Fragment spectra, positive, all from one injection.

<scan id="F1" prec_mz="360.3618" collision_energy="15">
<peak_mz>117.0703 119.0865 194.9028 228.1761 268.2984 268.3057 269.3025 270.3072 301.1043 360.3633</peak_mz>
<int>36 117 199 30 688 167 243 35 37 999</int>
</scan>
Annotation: Ion formula C25H46N+; adduct and structure open. A better scan would help confirm this. Elutes at 1206 s.

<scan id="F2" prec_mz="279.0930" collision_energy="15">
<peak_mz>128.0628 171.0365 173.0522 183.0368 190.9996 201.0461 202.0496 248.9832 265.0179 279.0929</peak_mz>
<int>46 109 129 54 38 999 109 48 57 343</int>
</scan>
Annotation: [M+H]+ of C18H15OP; best candidate, uncertain: Triphenylphosphine oxide, O=P(c1ccccc1)(c1ccccc1)c1ccccc1. Likely class: Benzene and substituted derivatives. A better scan would help confirm this. Elutes at 1063 s.
Annotated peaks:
m/z 201.0461 C12H10OP+ (C6H6 lost)
m/z 279.0929 C18H16OP+ (precursor)
Candidates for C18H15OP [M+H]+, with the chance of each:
Triphenylphosphine oxide, O=P(c1ccccc1)(c1ccccc1)c1ccccc1 0.54
not listed 0.46

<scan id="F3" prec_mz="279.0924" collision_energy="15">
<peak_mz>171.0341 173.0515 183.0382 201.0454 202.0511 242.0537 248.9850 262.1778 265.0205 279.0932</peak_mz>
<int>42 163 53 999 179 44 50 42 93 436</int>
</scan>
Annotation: [M+H]+ of C18H15OP; best candidate, uncertain: Triphenylphosphine oxide, O=P(c1ccccc1)(c1ccccc1)c1ccccc1. Likely class: Benzene and substituted derivatives. A better scan would help confirm this. Elutes at 1129 s.
Annotated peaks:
m/z 201.0454 C12H10OP+ (C6H6 lost)
m/z 279.0932 C18H16OP+ (precursor)
Candidates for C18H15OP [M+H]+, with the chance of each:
Triphenylphosphine oxide, O=P(c1ccccc1)(c1ccccc1)c1ccccc1 0.70
not listed 0.30

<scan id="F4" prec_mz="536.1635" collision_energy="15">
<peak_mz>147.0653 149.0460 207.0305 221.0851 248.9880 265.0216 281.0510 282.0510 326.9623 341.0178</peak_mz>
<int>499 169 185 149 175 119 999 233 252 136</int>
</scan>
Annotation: Reads as siloxane background ion. Elutes at 1170 s.

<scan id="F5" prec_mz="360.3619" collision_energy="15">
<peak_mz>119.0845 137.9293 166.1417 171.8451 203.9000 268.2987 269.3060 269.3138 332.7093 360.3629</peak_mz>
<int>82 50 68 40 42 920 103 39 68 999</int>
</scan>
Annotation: Ion formula C25H46N+; adduct and structure open. Elutes at 1237 s.

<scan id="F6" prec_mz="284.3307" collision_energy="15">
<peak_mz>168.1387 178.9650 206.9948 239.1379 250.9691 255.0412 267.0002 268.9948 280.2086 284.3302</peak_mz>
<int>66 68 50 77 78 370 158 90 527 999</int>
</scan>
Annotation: Best ion formula, uncertain: C19H42N+. Much of the strong signal is not assigned to this ion. Elutes at 1092 s.

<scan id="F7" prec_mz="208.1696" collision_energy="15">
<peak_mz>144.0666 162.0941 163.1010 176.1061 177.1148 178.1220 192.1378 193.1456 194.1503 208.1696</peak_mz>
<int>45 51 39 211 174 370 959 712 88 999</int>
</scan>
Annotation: Best ion formula, uncertain: C13H22NO+. Elutes at 1087 s.
Annotated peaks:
m/z 178.1220 C11H16NO+ (C2H6 lost)
m/z 192.1378 C12H18NO+ (CH4 lost)
m/z 193.1456 C12H19NO+•
m/z 208.1696 C13H22NO+ (precursor)
Candidates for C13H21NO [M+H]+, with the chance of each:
CC(C)(C)c1ccc(O)c(C(C)(C)C)n1 (in silico) 0.13
not listed 0.87

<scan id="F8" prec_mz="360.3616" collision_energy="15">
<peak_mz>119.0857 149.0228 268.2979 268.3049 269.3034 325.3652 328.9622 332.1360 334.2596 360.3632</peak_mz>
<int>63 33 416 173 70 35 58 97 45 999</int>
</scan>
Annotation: Ion formula C25H46N+; adduct and structure open. Elutes at 1140 s.

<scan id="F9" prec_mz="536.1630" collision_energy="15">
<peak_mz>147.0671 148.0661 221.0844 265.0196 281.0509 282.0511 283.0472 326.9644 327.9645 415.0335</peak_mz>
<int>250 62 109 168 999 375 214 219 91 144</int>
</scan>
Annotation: Reads as siloxane background ion. Elutes at 1091 s.

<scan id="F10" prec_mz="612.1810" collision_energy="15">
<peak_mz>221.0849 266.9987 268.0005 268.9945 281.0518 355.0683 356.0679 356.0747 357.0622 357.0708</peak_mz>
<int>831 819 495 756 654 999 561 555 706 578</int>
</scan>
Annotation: Unassigned. Elutes at 1163 s.

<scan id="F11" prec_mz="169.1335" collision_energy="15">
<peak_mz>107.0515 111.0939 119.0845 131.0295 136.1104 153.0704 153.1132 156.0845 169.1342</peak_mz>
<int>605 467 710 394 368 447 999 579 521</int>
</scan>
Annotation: Best ion formula, uncertain: C9H17N2O+. A better scan would help confirm this. Much of the strong signal is not assigned to this ion. Elutes at 1227 s.

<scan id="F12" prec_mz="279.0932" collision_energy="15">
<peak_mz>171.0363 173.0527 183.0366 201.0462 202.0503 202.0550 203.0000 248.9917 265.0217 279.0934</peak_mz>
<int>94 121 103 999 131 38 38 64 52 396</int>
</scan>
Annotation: [M+H]+ of C18H15OP; best candidate, uncertain: Triphenylphosphine oxide, O=P(c1ccccc1)(c1ccccc1)c1ccccc1. Likely class: Benzene and substituted derivatives. A better scan would help confirm this. Elutes at 1097 s.
Annotated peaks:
m/z 201.0462 C12H10OP+ (C6H6 lost)
m/z 279.0934 C18H16OP+ (precursor)
Candidates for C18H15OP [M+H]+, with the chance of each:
Triphenylphosphine oxide, O=P(c1ccccc1)(c1ccccc1)c1ccccc1 0.69
not listed 0.31

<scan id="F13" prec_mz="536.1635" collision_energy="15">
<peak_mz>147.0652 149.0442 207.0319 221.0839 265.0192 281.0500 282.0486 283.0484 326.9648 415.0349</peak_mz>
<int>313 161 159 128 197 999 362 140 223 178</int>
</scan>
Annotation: Reads as siloxane background ion. Elutes at 1069 s.

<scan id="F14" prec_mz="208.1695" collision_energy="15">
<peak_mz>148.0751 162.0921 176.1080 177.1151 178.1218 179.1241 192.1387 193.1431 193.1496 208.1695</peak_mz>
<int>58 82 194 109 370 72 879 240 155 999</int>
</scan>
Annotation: Best ion formula, uncertain: C13H22NO+. This ion alone may not settle the call. Elutes at 1217 s.
Annotated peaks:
m/z 178.1218 C11H16NO+ (C2H6 lost)
m/z 192.1387 C12H18NO+ (CH4 lost)
m/z 208.1695 C13H22NO+ (precursor)

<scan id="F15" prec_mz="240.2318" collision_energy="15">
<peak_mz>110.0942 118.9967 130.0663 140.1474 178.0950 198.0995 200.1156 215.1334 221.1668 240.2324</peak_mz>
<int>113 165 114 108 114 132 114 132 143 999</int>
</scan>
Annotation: Unknown. The spectrum may be mixed. Elutes at 1093 s.

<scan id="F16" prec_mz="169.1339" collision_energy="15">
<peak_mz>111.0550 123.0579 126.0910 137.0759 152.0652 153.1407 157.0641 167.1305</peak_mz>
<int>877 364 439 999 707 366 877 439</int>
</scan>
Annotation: Best ion formula, uncertain: C9H17N2O+. A better scan would help confirm this. Much of the strong signal is not assigned to this ion. Elutes at 1072 s.

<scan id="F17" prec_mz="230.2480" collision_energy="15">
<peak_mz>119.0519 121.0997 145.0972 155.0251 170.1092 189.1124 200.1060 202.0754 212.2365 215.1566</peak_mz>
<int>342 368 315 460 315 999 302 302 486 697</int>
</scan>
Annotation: Best ion formula, uncertain: C14H32NO+. A better scan would help confirm this. Much of the strong signal is not assigned to this ion. Elutes at 1155 s.

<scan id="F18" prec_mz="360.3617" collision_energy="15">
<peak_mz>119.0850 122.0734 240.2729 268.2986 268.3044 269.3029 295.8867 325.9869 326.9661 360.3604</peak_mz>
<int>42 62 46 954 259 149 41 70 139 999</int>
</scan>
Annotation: Ion formula C25H46N+; adduct and structure open. Elutes at 1091 s.

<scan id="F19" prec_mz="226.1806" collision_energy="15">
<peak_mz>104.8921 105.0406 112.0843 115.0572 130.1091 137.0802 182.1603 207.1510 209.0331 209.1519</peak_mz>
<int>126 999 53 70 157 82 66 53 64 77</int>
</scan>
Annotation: Ion formula C13H24NO2+; adduct and structure open. A better scan would help confirm this. Much of the strong signal is not assigned to this ion. Elutes at 1137 s.

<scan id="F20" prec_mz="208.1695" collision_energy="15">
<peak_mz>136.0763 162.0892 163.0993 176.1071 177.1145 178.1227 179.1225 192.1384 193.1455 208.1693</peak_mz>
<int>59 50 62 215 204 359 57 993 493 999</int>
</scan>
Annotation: Best ion formula, uncertain: C13H22NO+. Elutes at 1151 s.
Annotated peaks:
m/z 136.0763 C8H10NO+ (C5H12 lost)
m/z 178.1227 C11H16NO+ (C2H6 lost)
m/z 192.1384 C12H18NO+ (CH4 lost)
m/z 193.1455 C12H19NO+•
m/z 208.1693 C13H22NO+ (precursor)
Candidates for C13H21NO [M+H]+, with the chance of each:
CC(C)(C)c1ccc(O)c(C(C)(C)C)n1 (in silico) 0.13
not listed 0.87

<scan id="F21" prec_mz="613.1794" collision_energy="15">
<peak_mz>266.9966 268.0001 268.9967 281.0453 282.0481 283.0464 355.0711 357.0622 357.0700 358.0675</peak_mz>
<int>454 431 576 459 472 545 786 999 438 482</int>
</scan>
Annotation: No confident match or formula. Elutes at 1138 s.

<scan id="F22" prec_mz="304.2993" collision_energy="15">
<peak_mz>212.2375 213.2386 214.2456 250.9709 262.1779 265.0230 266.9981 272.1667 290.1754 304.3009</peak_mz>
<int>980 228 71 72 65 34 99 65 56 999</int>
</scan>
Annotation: Tentatively Benzododecinium, CCCCCCCCCCCC[N+](C)(C)Cc1ccccc1 or a related isomer (C21H38N, [M]+). Likely class: Benzene and substituted derivatives. A better scan would help confirm this. Elutes at 1246 s.
Annotated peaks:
m/z 212.2375 C14H30N+ (C7H8 lost)
m/z 304.3009 C21H38N+ (precursor)
Candidates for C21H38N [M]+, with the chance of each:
Benzododecinium, CCCCCCCCCCCC[N+](C)(C)Cc1ccccc1 0.29
not listed 0.71

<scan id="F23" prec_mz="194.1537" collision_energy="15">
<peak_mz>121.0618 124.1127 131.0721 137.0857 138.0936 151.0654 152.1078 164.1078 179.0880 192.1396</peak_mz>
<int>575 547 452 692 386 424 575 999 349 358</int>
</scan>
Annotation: Best ion formula, uncertain: C12H20NO+. Much of the strong signal is not assigned to this ion. Elutes at 1146 s.

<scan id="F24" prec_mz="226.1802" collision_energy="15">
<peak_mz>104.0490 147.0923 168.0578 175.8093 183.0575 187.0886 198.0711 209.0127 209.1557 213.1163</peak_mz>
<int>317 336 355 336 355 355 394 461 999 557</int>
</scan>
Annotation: Ion formula C13H24NO2+; adduct and structure open. Much of the strong signal is not assigned to this ion. Elutes at 1175 s.

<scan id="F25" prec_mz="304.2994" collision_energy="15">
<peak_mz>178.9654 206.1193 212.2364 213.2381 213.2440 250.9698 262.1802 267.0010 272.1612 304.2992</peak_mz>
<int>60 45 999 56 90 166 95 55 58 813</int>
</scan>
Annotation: Tentatively Benzododecinium, CCCCCCCCCCCC[N+](C)(C)Cc1ccccc1 or a related isomer (C21H38N, [M]+). A better scan would help confirm this. Elutes at 1115 s.
Annotated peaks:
m/z 212.2364 C14H30N+ (C7H8 lost)
m/z 304.2992 C21H38N+ (precursor)
Candidates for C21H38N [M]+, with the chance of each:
Benzododecinium, CCCCCCCCCCCC[N+](C)(C)Cc1ccccc1 0.54
not listed 0.46

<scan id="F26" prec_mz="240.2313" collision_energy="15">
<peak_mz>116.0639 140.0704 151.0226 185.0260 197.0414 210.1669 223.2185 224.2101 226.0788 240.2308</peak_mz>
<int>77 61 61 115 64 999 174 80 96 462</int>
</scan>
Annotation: No annotation. The spectrum may be mixed. Elutes at 1243 s.

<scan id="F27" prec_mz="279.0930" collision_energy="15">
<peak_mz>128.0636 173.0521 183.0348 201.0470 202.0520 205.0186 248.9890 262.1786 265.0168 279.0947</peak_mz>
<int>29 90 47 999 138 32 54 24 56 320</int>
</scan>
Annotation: [M+H]+ of C18H15OP; best candidate, uncertain: Triphenylphosphine oxide, O=P(c1ccccc1)(c1ccccc1)c1ccccc1. Likely class: Benzene and substituted derivatives. A better scan would help confirm this. Elutes at 1225 s.
Annotated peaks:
m/z 201.0470 C12H10OP+ (C6H6 lost)
m/z 279.0947 C18H16OP+ (precursor)
Candidates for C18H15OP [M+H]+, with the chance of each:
Triphenylphosphine oxide, O=P(c1ccccc1)(c1ccccc1)c1ccccc1 0.52
not listed 0.48

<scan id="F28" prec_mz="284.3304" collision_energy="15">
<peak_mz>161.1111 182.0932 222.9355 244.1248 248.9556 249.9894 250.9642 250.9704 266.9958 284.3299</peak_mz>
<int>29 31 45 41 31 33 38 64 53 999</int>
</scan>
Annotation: Best ion formula, uncertain: C19H42N+. Elutes at 1189 s.

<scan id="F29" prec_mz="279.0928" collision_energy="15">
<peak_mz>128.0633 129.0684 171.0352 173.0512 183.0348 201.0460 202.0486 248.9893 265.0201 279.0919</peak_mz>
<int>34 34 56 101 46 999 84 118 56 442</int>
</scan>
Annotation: [M+H]+ of C18H15OP; best candidate, uncertain: Triphenylphosphine oxide, O=P(c1ccccc1)(c1ccccc1)c1ccccc1. Likely class: Benzene and substituted derivatives. A better scan would help confirm this. Elutes at 1176 s.
Annotated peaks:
m/z 201.0460 C12H10OP+ (C6H6 lost)
m/z 279.0919 C18H16OP+ (precursor)
Candidates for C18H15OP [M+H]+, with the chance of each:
Triphenylphosphine oxide, O=P(c1ccccc1)(c1ccccc1)c1ccccc1 0.52
not listed 0.48

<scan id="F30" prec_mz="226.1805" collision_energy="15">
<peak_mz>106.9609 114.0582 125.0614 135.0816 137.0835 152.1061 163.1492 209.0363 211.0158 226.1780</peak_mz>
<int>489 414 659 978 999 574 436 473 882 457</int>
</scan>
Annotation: Ion formula C13H24NO2+; adduct and structure open. A better scan would help confirm this. Much of the strong signal is not assigned to this ion. Elutes at 1212 s.

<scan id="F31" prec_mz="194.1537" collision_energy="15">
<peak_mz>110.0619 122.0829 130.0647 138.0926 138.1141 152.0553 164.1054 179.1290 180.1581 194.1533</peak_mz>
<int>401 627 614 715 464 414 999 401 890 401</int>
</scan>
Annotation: Best ion formula, uncertain: C12H20NO+. A better scan would help confirm this. Much of the strong signal is not assigned to this ion. Elutes at 1084 s.

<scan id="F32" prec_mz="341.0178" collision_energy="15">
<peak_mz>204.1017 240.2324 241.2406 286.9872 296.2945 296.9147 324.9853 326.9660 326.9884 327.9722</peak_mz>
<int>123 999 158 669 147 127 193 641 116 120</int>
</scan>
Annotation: Neutral losses: 3 H2O to 286.9872. Elutes at 1120 s.

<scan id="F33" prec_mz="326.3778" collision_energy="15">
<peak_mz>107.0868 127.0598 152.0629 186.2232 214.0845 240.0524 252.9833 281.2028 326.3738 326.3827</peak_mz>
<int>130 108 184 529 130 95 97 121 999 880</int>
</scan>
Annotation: Best ion formula, uncertain: C22H48N+. A better scan would help confirm this. The spectrum may be mixed. Elutes at 1113 s.

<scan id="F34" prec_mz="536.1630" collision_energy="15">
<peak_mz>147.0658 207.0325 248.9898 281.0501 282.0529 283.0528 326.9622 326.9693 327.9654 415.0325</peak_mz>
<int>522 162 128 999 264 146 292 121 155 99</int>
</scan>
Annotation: Reads as siloxane background ion. Elutes at 1191 s.

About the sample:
Mass spectrometer: Waters SYNAPT G2-S
